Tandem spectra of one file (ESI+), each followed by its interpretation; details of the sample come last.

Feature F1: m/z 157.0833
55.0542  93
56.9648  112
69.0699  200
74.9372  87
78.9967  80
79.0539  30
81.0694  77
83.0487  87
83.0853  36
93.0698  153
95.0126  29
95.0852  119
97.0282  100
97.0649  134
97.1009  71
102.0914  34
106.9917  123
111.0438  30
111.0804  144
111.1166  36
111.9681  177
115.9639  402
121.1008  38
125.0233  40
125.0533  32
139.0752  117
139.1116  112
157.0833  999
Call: Ion formula probably C6H14NaO3+. Another ion of the same compound would help confirm this. RT 232 s.

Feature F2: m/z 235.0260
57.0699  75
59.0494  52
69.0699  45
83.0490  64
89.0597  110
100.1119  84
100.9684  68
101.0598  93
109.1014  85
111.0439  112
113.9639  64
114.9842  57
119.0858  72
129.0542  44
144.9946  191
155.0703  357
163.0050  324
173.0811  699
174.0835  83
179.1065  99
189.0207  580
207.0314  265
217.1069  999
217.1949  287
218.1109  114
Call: Mass differences fit CO to 207.0314, CH2O2 to 189.0207, SO3 to 155.0703. By mass alone: 155.0703 C8H11O3+, 101.0598 C5H9O2+, 89.0597 C4H9O2+, 59.0494 C3H7O+, 57.0699 C4H9+. No confident formula. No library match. RT 232 s.

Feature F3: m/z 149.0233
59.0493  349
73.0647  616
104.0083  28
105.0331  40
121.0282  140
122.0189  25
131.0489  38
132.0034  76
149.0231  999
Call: Mass differences fit CO to 121.0282. Ion formula probably C8H5O3+. May be an in-source fragment. RT 233 s.

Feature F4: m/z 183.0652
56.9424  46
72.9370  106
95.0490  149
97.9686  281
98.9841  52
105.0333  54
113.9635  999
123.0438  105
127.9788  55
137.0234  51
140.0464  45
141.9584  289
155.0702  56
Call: Mass differences fit C2H4O2 to 123.0438. Likely formula C9H10O4 ([M+H]+, ion C9H11O4+). Much of the strong signal is not assigned to this ion. RT 233 s.

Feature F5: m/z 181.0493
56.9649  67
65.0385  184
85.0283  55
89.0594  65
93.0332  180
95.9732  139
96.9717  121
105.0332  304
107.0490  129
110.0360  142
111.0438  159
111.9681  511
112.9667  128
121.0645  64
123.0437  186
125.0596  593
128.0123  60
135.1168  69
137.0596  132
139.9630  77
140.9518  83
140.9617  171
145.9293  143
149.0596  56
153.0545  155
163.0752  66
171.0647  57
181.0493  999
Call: Mass differences fit CO to 153.0545, CO2 to 137.0596, C2H2O3 to 107.0490. Likely formula C9H8O4 ([M+H]+, ion C9H9O4+). RT 233 s.

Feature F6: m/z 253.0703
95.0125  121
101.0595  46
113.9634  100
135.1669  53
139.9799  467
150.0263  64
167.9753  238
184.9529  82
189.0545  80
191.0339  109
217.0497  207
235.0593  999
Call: Mass differences fit H2O to 235.0593, 2 H2O to 217.0497. Ion formula probably C12H13O6+. RT 234 s.
Structure candidates for C12H12O6 [M+H]+, most likely first: 0.12 Pestaisocoumarin A, Cc1c(O)cc2c(CO)c(CO)oc(=O)c2c1O; 0.05 Acremonone F, Cc1c(O)cc(O)c2c(=O)oc(CO)c(CO)c12; 0.83 none of these

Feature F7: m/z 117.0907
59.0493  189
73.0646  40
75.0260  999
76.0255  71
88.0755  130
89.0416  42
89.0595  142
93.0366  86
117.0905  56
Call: Mass differences fit C2H4 to 89.0595. Ion formula C6H13O2+; adduct and structure open. This scan alone may not settle the call. Much of the strong signal is not assigned to this ion. RT 235 s.

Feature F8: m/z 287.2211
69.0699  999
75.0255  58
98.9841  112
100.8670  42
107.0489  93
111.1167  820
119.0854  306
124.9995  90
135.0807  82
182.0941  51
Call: [M+H]+ of C16H30O4; best candidate, uncertain: 2,2,4-Trimethyl-1,3-pentadienol diisobutyrate, CC(C)C(=O)OCC(C)(C)C(OC(=O)C(C)C)C(C)C. Class: Carboxylic acids and derivatives. RT 235 s.
Structure candidates for C16H30O4 [M+H]+, most likely first: 0.58 2,2,4-Trimethyl-1,3-pentadienol diisobutyrate, CC(C)C(=O)OCC(C)(C)C(OC(=O)C(C)C)C(C)C; 0.42 none of these

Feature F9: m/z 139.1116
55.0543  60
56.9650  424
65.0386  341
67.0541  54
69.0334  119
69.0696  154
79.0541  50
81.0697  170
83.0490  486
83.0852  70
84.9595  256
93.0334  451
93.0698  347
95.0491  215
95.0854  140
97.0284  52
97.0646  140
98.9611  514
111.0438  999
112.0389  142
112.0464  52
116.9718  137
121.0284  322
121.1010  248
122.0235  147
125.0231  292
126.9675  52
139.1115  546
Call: Mass differences fit H2O to 121.1010, C3H6 to 97.0646, C2H6O to 93.0698, C4H8 to 83.0490. Ion formula C9H15O+; adduct and structure open. Much of the strong signal is not assigned to this ion. RT 235 s.

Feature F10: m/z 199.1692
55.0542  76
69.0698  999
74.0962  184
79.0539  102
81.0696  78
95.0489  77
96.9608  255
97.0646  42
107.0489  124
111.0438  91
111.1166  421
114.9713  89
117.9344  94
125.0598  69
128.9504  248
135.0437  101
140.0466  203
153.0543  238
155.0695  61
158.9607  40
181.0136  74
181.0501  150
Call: Likely formula C12H22O2 ([M+H]+, ion C12H23O2+). RT 236 s.

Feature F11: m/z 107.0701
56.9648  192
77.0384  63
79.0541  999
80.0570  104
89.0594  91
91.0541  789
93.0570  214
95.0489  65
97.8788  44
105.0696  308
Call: Ion formula C4H11O3+; adduct and structure open. Much of the strong signal is not assigned to this ion. RT 237 s.

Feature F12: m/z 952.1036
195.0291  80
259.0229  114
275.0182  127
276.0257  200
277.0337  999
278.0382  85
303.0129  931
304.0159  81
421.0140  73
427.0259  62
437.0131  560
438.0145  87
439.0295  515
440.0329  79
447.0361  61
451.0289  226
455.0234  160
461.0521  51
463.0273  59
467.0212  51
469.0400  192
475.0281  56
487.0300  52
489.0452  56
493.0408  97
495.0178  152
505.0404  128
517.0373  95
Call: Tentatively O=C1OCC2OC(=O)c3cc(O)c(O)c(O)c3-c3c(O)c(O)c(O)c4c3C(=O)OC(C2OC(=O)c2cc(O)c(O)c(O)c2-c2cc1c(O)c(O)c2O)C1OC(=O)c2c-4c(O)c(O)c(O)c2C1O or a related isomer (C41H26O26, [M+NH4]+). Class: Tannins. RT 237 s.
Structure candidates for C41H26O26 [M+NH4]+, most likely first: 0.18 Castalagin, O=C1OCC2OC(=O)c3cc(O)c(O)c(O)c3-c3c(O)c(O)c(O)c4c3C(=O)OC(C2OC(=O)c2cc(O)c(O)c(O)c2-c2c1cc(O)c(O)c2O)C1OC(=O)c2c-4c(O)c(O)c(O)c2C1O; 0.04 O=C1OC2C(COC(=O)c3cc(O)c(O)c(O)c3-c3cc1c(O)c(O)c3O)OC(=O)c1cc(O)c(O)c(O)c1-c1c(O)c(O)c(O)c3c1C(=O)OC2C1OC(=O)c2c-3c(O)c(O)c(O)c2C1O; 0.03 O=C1OCC2OC(=O)c3cc(O)c(O)c(O)c3-c3c(O)c(O)c(O)c4c3C(=O)OC(C2OC(=O)c2cc(O)c(O)c(O)c2-c2cc1c(O)c(O)c2O)C1OC(=O)c2c-4c(O)c(O)c(O)c2C1O; 0.75 none of these

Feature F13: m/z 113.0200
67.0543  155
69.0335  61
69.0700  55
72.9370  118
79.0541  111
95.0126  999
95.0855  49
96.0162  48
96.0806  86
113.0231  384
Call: No confident formula. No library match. RT 237 s.

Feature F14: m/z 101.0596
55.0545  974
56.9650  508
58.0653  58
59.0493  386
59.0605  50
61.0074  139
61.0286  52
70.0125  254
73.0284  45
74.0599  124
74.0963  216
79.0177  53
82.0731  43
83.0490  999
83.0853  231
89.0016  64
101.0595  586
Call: Mass differences fit H2O to 83.0490, C2H2O to 59.0493, CH2O2 to 55.0545. Likely formula C5H8O2 ([M+H]+, ion C5H9O2+). This scan alone may not settle the call. RT 238 s.
Structure candidates for C5H8O2 [M+H]+, most likely first: 0.22 Acetylacetone, CC(=O)CC(C)=O; 0.10 4-Oxopentanal, CC(=O)CCC=O; 0.06 Glutaraldehyde, O=CCCCC=O; 0.06 5-valerolactone, O=C1CCCCO1; 0.56 none of these

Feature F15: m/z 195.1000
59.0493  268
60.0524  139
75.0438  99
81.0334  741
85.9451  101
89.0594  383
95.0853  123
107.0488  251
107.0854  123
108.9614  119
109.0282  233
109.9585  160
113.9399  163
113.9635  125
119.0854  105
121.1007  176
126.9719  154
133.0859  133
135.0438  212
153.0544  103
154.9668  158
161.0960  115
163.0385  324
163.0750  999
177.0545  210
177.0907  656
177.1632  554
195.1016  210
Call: Mass differences fit C2H2O3 to 121.1007. Likely formula C11H14O3 ([M+H]+, ion C11H15O3+). RT 238 s.

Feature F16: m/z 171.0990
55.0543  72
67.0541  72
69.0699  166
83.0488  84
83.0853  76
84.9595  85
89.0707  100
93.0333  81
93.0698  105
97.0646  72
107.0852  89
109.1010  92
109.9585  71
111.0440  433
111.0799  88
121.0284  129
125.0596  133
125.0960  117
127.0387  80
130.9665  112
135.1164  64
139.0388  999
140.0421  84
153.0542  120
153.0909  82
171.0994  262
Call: By mass alone: 125.0596 C7H9O2+, 111.0440 C6H7O2+. No confident formula. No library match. RT 239 s.

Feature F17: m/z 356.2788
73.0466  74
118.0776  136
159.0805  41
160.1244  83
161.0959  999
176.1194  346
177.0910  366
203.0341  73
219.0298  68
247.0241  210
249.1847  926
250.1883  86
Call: [M+NH4]+ of C20H34O4; best candidate, uncertain: 1,4-bis(2-tert-butylperoxypropan-2-yl)benzene, CC(C)(C)OOC(C)(C)c1ccc(C(C)(C)OOC(C)(C)C)cc1. RT 239 s.
Structure candidates for C20H34O4 [M+NH4]+, most likely first: 0.56 1,4-bis(2-tert-butylperoxypropan-2-yl)benzene, CC(C)(C)OOC(C)(C)c1ccc(C(C)(C)OOC(C)(C)C)cc1; 0.44 none of these

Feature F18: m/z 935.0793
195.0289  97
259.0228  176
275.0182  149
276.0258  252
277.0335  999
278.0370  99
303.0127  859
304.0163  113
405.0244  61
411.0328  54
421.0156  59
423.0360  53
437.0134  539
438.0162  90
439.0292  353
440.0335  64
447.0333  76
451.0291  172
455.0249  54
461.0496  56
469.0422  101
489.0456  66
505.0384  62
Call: Tentatively Castalagin, O=C1OCC2OC(=O)c3cc(O)c(O)c(O)c3-c3c(O)c(O)c(O)c4c3C(=O)OC(C2OC(=O)c2cc(O)c(O)c(O)c2-c2c1cc(O)c(O)c2O)C1OC(=O)c2c-4c(O)c(O)c(O)c2C1O or a related isomer (C41H26O26, [M+H]+). Class: Tannins. RT 240 s.
Structure candidates for C41H26O26 [M+H]+, most likely first: 0.28 Castalagin, O=C1OCC2OC(=O)c3cc(O)c(O)c(O)c3-c3c(O)c(O)c(O)c4c3C(=O)OC(C2OC(=O)c2cc(O)c(O)c(O)c2-c2c1cc(O)c(O)c2O)C1OC(=O)c2c-4c(O)c(O)c(O)c2C1O; 0.06 O=C1OCC2OC(=O)c3cc(O)c(O)c(O)c3-c3c(O)c(O)c(O)c4c3C(=O)OC(C2OC(=O)c2cc(O)c(O)c(O)c2-c2cc1c(O)c(O)c2O)C1OC(=O)c2c-4c(O)c(O)c(O)c2C1O; 0.04 O=C1OC2C(COC(=O)c3cc(O)c(O)c(O)c3-c3cc1c(O)c(O)c3O)OC(=O)c1cc(O)c(O)c(O)c1-c1c(O)c(O)c(O)c3c1C(=O)OC2C1OC(=O)c2c-3c(O)c(O)c(O)c2C1O; 0.62 none of these

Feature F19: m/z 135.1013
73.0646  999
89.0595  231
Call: Mass differences fit C2H6O to 89.0595. Likely 2-(2-Ethoxyethoxy)ethanol, CCOCCOCCO (C6H14O3, [M+H]+). Class: Organooxygen compounds. RT 241 s.
Structure candidates for C6H14O3 [M+H]+, most likely first: 0.80 2-(2-Ethoxyethoxy)ethanol, CCOCCOCCO; 0.20 none of these

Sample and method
Listed for the study as a whole: Bacteria, Fungi
MS platform: Q Exactive Plus
Preparation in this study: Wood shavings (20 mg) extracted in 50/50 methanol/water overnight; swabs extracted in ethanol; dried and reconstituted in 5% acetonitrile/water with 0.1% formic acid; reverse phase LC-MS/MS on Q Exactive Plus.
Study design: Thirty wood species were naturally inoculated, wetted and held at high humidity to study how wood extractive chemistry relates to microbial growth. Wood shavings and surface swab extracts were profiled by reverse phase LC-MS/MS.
Sample: method: reverse phase LC-MS/MS, Q Exactive Plus; extract: 50% methanol soak; material: wood shavings extract
Study: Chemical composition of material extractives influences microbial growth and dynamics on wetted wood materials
Tags: metabolomics, built environment, wood
